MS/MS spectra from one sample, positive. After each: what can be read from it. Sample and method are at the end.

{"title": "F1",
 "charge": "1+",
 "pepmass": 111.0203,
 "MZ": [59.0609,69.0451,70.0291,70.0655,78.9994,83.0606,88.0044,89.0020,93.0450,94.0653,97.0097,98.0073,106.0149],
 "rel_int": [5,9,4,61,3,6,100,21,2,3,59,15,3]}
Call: Unknown. It comes off at 443 s.

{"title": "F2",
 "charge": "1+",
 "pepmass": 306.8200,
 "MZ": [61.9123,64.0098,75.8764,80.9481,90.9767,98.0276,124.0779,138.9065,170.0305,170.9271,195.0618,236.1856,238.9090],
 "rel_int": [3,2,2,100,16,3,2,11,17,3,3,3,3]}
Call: Reads as inorganic or metal-containing ion. Confidence 0.80. It comes off at 446 s.

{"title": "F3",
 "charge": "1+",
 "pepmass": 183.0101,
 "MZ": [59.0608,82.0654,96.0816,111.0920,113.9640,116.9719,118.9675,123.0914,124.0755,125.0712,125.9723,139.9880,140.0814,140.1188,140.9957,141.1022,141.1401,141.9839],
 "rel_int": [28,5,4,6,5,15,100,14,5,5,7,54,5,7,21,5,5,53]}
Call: Reads as inorganic or metal-containing ion. This scan alone may not settle the call. Confidence 0.78. It comes off at 446 s.

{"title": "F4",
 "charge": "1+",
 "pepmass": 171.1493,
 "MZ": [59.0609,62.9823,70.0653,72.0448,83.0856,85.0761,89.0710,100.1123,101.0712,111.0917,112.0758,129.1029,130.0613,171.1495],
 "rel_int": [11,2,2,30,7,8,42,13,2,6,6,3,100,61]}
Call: Ion C9H19N2O+, likely [M+H]+ of C9H18N2O; structure open. It comes off at 447 s.

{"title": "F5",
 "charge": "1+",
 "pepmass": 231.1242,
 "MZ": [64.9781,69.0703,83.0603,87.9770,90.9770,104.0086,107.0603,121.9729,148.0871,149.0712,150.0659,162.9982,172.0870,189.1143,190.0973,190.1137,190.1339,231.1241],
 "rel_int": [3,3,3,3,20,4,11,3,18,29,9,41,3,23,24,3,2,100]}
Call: Neutral losses: C2H2O to 189.1143. Ion formula C12H15N4O+; adduct and structure open. This scan alone may not settle the call. Confidence 0.97. It comes off at 448 s.

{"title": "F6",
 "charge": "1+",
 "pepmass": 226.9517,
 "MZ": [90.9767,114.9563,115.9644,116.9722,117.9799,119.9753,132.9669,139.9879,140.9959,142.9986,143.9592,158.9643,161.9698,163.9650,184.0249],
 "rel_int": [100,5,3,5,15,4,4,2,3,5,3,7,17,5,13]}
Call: Reads as inorganic or metal-containing ion. Confidence 0.80. It comes off at 448 s.

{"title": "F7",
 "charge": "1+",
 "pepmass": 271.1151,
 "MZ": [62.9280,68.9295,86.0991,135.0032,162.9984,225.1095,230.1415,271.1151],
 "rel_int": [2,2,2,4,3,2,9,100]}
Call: Reads as inorganic or metal-containing ion. This scan alone may not settle the call. Confidence 0.77. It comes off at 449 s.

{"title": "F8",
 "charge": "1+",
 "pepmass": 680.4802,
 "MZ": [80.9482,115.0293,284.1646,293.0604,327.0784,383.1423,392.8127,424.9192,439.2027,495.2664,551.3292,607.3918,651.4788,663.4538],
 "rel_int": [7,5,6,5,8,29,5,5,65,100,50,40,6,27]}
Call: Neutral losses: NH3 to 663.4538. Likely Tris(2,4-di-tert-butylphenyl)phosphate, CC(C)(C)c1ccc(OP(=O)(Oc2ccc(C(C)(C)C)cc2C(C)(C)C)Oc2ccc(C(C)(C)C)cc2C(C)(C)C)c(C(C)(C)C)c1 (C42H63O4P, [M+NH4]+). Likely class: Organic phosphoric acids and derivatives. Confidence 0.83. It comes off at 451 s.
Possible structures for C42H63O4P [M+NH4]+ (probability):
  0.83 Tris(2,4-di-tert-butylphenyl)phosphate, CC(C)(C)c1ccc(OP(=O)(Oc2ccc(C(C)(C)C)cc2C(C)(C)C)Oc2ccc(C(C)(C)C)cc2C(C)(C)C)c(C(C)(C)C)c1
  0.17 something else

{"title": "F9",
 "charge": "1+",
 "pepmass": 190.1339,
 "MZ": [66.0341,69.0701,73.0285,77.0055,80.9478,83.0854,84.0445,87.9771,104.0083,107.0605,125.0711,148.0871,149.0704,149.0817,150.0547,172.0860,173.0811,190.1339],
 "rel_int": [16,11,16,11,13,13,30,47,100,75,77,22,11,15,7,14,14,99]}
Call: Neutral losses: C3H6 to 148.0871. Best ion formula, uncertain: C10H21OS+. What was isolated is the M+1 isotope of that ion. It comes off at 452 s.

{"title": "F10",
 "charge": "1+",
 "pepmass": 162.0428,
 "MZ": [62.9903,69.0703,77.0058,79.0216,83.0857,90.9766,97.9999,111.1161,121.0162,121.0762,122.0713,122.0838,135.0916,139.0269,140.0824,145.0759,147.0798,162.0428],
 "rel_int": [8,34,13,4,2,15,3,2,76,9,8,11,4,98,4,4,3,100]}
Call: Reads as calcium adduct ion (CaC2H10N4O2+). Confidence 0.67. It comes off at 452 s.

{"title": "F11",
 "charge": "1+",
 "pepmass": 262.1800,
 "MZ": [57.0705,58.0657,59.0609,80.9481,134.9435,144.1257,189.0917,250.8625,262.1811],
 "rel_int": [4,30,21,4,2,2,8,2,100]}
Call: Ion formula C16H24NO2+; adduct and structure open. This scan alone may not settle the call. Confidence 0.97. It comes off at 452 s.

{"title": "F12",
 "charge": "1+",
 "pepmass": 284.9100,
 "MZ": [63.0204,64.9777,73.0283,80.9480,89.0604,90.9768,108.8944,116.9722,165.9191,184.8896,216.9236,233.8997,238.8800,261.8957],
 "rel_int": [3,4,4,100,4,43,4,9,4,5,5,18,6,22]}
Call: Reads as inorganic or metal-containing ion. Confidence 0.80. It comes off at 453 s.

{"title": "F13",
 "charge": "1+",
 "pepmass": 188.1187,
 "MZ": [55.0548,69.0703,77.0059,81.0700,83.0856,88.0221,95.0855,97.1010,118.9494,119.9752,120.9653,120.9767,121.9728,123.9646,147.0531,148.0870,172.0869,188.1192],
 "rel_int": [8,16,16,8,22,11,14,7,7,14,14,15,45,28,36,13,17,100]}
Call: Fragments with one fitting formula: 95.0855 C7H11+, 83.0856 C6H11+, 69.0703 C5H9+. It comes off at 453 s.

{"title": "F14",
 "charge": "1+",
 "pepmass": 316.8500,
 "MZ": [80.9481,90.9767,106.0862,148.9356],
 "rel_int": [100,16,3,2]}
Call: Reads as inorganic or metal-containing ion. Confidence 0.80. It comes off at 454 s.

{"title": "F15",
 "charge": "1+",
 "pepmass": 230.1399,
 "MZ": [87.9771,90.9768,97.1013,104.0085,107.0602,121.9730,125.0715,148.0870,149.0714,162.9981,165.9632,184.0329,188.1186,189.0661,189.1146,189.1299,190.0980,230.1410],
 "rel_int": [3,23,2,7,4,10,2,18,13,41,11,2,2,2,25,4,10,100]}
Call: Best ion formula, uncertain: C12H16N5+. This scan alone may not settle the call. It comes off at 454 s.

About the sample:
Source given for the study: environmental samples
Mass spectrometer: Q Exactive
Preparation in this study: C18 reversed-phase UHPLC on a Thermo Q Exactive, positive-mode data-dependent LC-MS/MS.
Sample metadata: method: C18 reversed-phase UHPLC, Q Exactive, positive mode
Data set: EMP 500 Metabolomics
Accession: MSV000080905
